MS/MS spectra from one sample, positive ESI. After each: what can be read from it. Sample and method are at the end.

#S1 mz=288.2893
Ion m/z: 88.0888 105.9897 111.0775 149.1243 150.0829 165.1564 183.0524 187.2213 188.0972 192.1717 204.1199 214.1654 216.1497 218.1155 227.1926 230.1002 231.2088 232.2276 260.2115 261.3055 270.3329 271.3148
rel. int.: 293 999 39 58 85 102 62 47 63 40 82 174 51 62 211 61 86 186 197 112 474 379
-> Ion C17H38NO2+, likely [M+H]+ of C17H37NO2; structure open. Some main peaks are unassigned, so the spectrum may be mixed. It comes off at 15.2 min.

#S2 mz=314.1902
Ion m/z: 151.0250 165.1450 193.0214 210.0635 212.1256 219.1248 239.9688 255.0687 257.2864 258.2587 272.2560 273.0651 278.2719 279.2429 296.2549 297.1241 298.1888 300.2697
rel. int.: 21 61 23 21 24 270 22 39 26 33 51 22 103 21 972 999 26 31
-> Ion formula probably C23H24N+. Another ion of the same compound would help confirm this. Some main peaks are unassigned, so the spectrum may be mixed. It comes off at 14.9 min.

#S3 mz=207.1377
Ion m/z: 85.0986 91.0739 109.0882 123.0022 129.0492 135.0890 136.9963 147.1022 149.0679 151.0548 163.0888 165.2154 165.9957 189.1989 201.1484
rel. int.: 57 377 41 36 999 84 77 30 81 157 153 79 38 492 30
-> The ion is C13H19O2+. This scan alone may not settle the call. Some main peaks are unassigned, so the spectrum may be mixed. It comes off at 14.7 min.

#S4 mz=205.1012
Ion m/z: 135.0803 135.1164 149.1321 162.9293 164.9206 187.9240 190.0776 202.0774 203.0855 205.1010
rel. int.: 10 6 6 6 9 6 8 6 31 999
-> Ion formula probably C16H13+. This spectrum alone may not be enough to confirm it. It comes off at 14.8 min.

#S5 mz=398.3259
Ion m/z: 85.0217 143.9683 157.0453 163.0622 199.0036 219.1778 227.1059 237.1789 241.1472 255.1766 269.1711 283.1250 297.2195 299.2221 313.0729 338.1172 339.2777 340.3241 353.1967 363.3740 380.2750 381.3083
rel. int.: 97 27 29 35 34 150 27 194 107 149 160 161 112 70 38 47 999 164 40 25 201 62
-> Ion formula probably C23H44NO4+. It comes off at 14.9 min.

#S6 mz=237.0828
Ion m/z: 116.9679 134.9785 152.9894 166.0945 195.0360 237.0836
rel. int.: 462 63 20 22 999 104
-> Probably not a sample metabolite as such: calcium adduct ion, CaC8H21O3S+. It comes off at 15.0 min.

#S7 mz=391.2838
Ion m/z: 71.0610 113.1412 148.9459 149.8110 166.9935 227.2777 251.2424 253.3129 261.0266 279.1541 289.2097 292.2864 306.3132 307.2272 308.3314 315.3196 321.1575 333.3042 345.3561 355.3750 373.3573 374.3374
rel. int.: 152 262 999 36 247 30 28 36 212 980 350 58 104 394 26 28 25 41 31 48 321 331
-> Ion formula probably C24H39O4+. Some main peaks are unassigned, so the spectrum may be mixed. It comes off at 15.2 min.

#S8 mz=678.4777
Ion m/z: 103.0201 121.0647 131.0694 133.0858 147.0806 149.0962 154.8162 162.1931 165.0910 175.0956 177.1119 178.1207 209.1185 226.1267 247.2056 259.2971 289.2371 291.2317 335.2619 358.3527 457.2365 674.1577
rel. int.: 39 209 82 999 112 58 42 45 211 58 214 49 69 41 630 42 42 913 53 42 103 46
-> Tentatively CCCCCCCCCc1ccc(OCCOCCOCCOCCOCCOCCOCCOCCOCCOCCO)cc1 or a related isomer (C35H64O11, [M+NH4]+). It comes off at 15.1 min.
Chance of each structure for C35H64O11 [M+NH4]+: CCCCCCCCCc1ccc(OCCOCCOCCOCCOCCOCCOCCOCCOCCOCCO)cc1: 34% | CC(C)CC(C)CC(C)c1ccc(OCCOCCOCCOCCOCCOCCOCCOCCOCCOCCO)cc1: 6% | CCC(C)CCC(CC)c1ccc(OCCOCCOCCOCCOCCOCCOCCOCCOCCOCCO)cc1: 6% | CCCCCCC(C)(C)c1ccc(OCCOCCOCCOCCOCCOCCOCCOCCOCCOCCO)cc1: 4% | CC(C)CCCCCCc1ccc(OCCOCCOCCOCCOCCOCCOCCOCCOCCOCCO)cc1: 3% | not listed: 47%
Assigned peaks: 291.2317 C19H31O2+ | 289.2371 C16H33O4+ | 247.2056 C17H27O+ | 177.1119 C8H17O4+ | 175.0956 C8H15O4+ | 165.0910 C10H13O2+ | 149.0962 C10H13O+ | 147.0806 C10H11O+ | 133.0858 C6H13O3+ | 131.0694 C6H11O3+ | 121.0647 C8H9O+

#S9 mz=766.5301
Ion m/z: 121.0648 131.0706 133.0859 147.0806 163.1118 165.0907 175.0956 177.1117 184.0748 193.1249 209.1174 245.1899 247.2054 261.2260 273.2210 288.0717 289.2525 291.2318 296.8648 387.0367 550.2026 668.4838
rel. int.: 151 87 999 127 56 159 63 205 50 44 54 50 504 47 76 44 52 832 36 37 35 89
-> Tentatively CCCCCCCCCc1ccc(OCCOCCOCCOCCOCCOCCOCCOCCOCCOCCOCCOCCO)cc1 or a related isomer (C39H72O13, [M+NH4]+). It comes off at 15.1 min.
Chance of each structure for C39H72O13 [M+NH4]+: CCCCCCCCCc1ccc(OCCOCCOCCOCCOCCOCCOCCOCCOCCOCCOCCOCCO)cc1: 36% | CCC(C)CCC(CC)c1ccc(OCCOCCOCCOCCOCCOCCOCCOCCOCCOCCOCCOCCO)cc1: 4% | CCCCCCC(C)(C)c1ccc(OCCOCCOCCOCCOCCOCCOCCOCCOCCOCCOCCOCCO)cc1: 3% | not listed: 57%
Assigned peaks: 291.2318 C19H31O2+ | 289.2525 C20H33O+ | 288.0717 C11H14NO8+ | 273.2210 C19H29O+ | 247.2054 C17H27O+ | 245.1899 C17H25O+ | 209.1174 C12H17O3+ | 184.0748 C12H10NO+ | 177.1117 C8H17O4+ | 175.0956 C8H15O4+ | 165.0907 C10H13O2+ | 163.1118 C11H15O+ | 147.0806 C10H11O+ | 133.0859 C6H13O3+ | 131.0706 C6H11O3+ | 121.0648 C8H9O+

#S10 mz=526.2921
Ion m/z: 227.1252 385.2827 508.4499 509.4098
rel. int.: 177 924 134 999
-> Ion formula probably C27H45NO7P+. This scan alone may not settle the call. Some main peaks are unassigned, so the spectrum may be mixed. It comes off at 15.4 min.

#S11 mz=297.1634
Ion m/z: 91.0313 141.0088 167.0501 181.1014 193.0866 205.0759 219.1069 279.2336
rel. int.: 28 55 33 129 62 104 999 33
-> The ion is C23H21+. This scan alone may not settle the call. Some main peaks are unassigned, so the spectrum may be mixed. It comes off at 14.7 min.

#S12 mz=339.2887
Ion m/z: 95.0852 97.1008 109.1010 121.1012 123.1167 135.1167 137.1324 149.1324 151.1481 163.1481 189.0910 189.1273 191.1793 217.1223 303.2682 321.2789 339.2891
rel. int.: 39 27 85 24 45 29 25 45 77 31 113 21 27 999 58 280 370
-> The ion is C21H39O3+. Some main peaks are unassigned, so the spectrum may be mixed. It comes off at 15.1 min.

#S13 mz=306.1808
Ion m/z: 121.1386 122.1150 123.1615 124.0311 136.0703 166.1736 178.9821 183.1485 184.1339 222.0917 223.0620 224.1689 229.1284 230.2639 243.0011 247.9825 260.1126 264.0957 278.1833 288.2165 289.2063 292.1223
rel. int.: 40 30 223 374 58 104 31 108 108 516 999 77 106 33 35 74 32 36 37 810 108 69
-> Ion formula probably C16H24N3O3+. This scan alone may not settle the call. Some main peaks are unassigned, so the spectrum may be mixed. It comes off at 14.6 min.

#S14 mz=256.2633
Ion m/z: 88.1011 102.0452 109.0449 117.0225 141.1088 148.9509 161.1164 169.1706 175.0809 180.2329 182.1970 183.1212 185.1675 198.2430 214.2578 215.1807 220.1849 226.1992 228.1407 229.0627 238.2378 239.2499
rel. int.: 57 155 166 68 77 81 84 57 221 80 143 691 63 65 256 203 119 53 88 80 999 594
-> Ion formula probably C16H34NO+. Some main peaks are unassigned, so the spectrum may be mixed. It comes off at 14.6 min.

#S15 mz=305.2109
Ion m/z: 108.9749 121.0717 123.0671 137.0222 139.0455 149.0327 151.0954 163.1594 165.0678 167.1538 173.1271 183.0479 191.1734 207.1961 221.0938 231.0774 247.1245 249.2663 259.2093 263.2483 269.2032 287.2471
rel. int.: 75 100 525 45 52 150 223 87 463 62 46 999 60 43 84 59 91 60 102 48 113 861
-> The ion is C19H29O3+. This scan alone may not settle the call. Some main peaks are unassigned, so the spectrum may be mixed. It comes off at 15.3 min.

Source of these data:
Source: Homo sapiens
MS platform: LTQ Orbitrap Velos
Run details: time: 0 hours; treatment: mock infection; method: lipidomics, positive mode; material: Calu-3 2B4 cells
Dataset: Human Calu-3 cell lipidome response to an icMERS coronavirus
